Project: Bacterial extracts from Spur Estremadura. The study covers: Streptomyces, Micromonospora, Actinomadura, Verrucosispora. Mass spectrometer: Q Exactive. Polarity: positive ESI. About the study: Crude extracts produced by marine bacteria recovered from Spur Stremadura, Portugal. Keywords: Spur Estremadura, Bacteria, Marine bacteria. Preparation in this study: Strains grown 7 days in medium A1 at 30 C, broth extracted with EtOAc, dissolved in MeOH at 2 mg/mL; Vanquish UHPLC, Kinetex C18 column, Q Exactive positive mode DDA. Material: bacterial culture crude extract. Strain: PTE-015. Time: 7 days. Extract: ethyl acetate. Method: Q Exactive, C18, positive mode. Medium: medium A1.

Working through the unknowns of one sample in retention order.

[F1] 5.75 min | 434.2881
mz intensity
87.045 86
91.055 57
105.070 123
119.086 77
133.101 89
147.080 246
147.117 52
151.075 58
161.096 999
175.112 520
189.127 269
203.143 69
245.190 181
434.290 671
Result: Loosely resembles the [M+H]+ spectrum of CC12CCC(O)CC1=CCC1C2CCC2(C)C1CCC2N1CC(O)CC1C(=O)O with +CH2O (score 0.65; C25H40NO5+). Formula candidates: C25H40NO5+, score 0.36. Fragments with one fitting formula: 147.117 C11H15+, 133.101 C10H13+, 119.086 C9H11+, 105.070 C8H9+, 91.055 C7H7+, 87.045 C4H7O2+.

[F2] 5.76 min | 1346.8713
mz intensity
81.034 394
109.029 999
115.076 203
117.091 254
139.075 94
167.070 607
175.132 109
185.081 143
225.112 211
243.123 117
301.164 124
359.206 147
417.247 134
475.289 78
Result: Fragments with one fitting formula: 81.034 C5H5O+.

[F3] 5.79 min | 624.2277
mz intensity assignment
89.060 295 C4H9O2+
117.055 109 C5H9O3+
133.086 28
149.023 999 C8H5O3+
193.049 253 C10H9O4+
237.076 85 C12H13O5+
265.070 164 C13H13O6+
281.102 108 C14H17O6+
309.097 361 C15H17O7+
353.123 44 C17H21O8+
473.144 128 C24H25O10+
Result: Likely formula C29H34O14 ([M+NH4]+, ion C29H38NO14+).

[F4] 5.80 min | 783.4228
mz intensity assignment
147.080 32
161.096 169 C11H13O+
175.112 102 C12H15O+
189.127 78 C13H17O+
203.143 22
245.190 65 C17H25O+
274.161 44 C20H20N+
357.258 56 C27H33+
358.255 999
783.423 128 precursor
Result: Tentative composition C44H60N2NaO9+. Another ion of the same compound would help confirm this.

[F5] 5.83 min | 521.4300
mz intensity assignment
87.045 108 C4H7O2+
128.143 61 C8H18N+
147.080 68 C10H11O+
161.096 75 C11H13O+
175.112 161 C12H15O+
189.127 81 C13H17O+
245.190 32
306.243 47 C19H32NO2+
332.258 102 C21H34NO2+
374.271 210
374.341 999 C25H44NO+
392.279 863 C23H38NO4+
Result: Tentative composition C31H57N2O4+.

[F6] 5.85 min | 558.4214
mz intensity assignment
81.070 21
87.044 20
99.081 82 C6H11O+
101.096 49 C6H13O+
115.076 193 C6H11O2+
117.091 999 C6H13O2+
157.122 36
175.133 451 C9H19O3+
233.175 181 C12H25O4+
291.216 64 C15H31O5+
349.257 20
541.394 45 C27H57O10+ (NH3 lost)
Result: Tentatively PPG (9), CC(O)COC(C)COC(C)COC(C)COC(C)COC(C)COC(C)COC(C)COC(C)CO (C27H56O10, [M+NH4]+). Class: Organooxygen compounds.
Chance of each structure for C27H56O10 [M+NH4]+: PPG (9), CC(O)COC(C)COC(C)COC(C)COC(C)COC(C)COC(C)COC(C)COC(C)CO 67%; not listed 33%

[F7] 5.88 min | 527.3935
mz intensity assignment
81.070 522 C6H9+
95.086 904 C7H11+
99.081 502 C6H11O+
107.086 265 C8H11+
109.101 999 C8H13+
121.101 328 C9H13+
123.117 606 C9H15+
135.117 303 C10H15+
137.132 213 C10H17+
149.132 203 C11H17+
163.148 280 C12H19+
165.164 333 C12H21+
259.242 206 C19H31+
277.252 229 C19H33O+
Result: Tentative composition C30H55O7+.

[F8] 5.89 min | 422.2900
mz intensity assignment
87.045 411 C4H7O2+
121.065 32
130.086 261 C6H12NO2+
135.080 43 C9H11O+
149.096 71 C10H13O+
163.112 194 C11H15O+
177.127 52 C12H17O+
190.107 999 C8H16NO4+
233.190 247 C16H25O+
422.290 86 precursor
Result: Tentative composition C24H40NO5+.

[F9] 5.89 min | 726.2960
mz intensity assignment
87.045 999 C4H7O2+
89.060 225 C4H9O2+
109.029 29
131.070 129 C6H11O3+
133.086 74 C6H13O3+
149.023 312 C8H5O3+
177.112 38
193.049 143 C10H9O4+
219.123 62 C10H19O5+
237.076 52 C12H13O5+
281.102 51 C14H17O6+
323.112 125 C16H19O7+
325.128 35
473.144 55 C24H25O10+
Result: Tentative composition C34H48NO16+.

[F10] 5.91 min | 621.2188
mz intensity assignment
87.045 999 C4H7O2+
89.060 154 C4H9O2+
131.070 131 C6H11O3+
149.023 472 C8H5O3+
161.096 28
193.050 178 C10H9O4+
237.076 49 C12H13O5+
243.174 32
281.102 66 C14H17O6+
323.112 127 C16H19O7+
392.280 25
432.274 161
432.393 25
473.144 33
Result: Tentative composition C30H37O14+.

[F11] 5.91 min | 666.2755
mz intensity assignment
87.045 999 C4H7O2+
89.060 181 C4H9O2+
131.070 221 C6H11O3+
133.086 23
149.023 584 C8H5O3+
193.050 140 C10H9O4+
237.076 59 C12H13O5+
279.086 80 C14H15O6+
281.102 75 C14H17O6+
323.112 206 C16H19O7+
367.138 21
473.144 144 C24H25O10+
666.275 42 precursor
Result: Likely formula C32H40O14 ([M+NH4]+, ion C32H44NO14+).
Chance of each structure for C32H40O14 [M+NH4]+: O=C1OCCOCCOCCOCCOC(=O)c2ccccc2C(=O)OCCOCCOCCOCCOC(=O)c2ccccc21 38%; not listed 62%

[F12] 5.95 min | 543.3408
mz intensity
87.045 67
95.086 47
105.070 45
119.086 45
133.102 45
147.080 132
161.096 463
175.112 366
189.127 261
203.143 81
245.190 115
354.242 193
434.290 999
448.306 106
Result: Formula candidates: C31H47N2O6+, score 0.08. Fragments with one fitting formula: 87.045 C4H7O2+.

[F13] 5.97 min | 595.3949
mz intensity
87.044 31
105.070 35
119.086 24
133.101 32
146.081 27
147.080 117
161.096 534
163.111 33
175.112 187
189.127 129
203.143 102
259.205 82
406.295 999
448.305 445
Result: Formula candidates: C32H55N2O8+, score 0.15.

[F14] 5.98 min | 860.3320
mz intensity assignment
89.060 365 C4H9O2+
133.086 90 C6H13O3+
149.023 999 C8H5O3+
177.112 21
193.049 453 C10H9O4+
237.076 179 C12H13O5+
281.102 251 C14H17O6+
325.127 28
393.282 20
473.144 311 C24H25O10+
517.170 36
709.212 50
Result: Tentative composition C42H54NO18+.

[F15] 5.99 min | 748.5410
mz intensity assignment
75.045 598 C3H7O2+
97.065 279 C6H9O+
99.081 360 C6H11O+
101.096 79 C6H13O+
113.060 397 C6H9O2+
115.076 999 C6H11O2+
117.091 779 C6H13O2+
133.086 985 C6H13O3+
173.117 830 C9H17O3+
175.133 293 C9H19O3+
191.128 652 C9H19O4+
231.159 122 C12H23O4+
249.169 280 C12H25O5+
307.211 187 C15H31O6+
Result: Likely formula C36H74O14 ([M+NH4]+, ion C36H78NO14+).
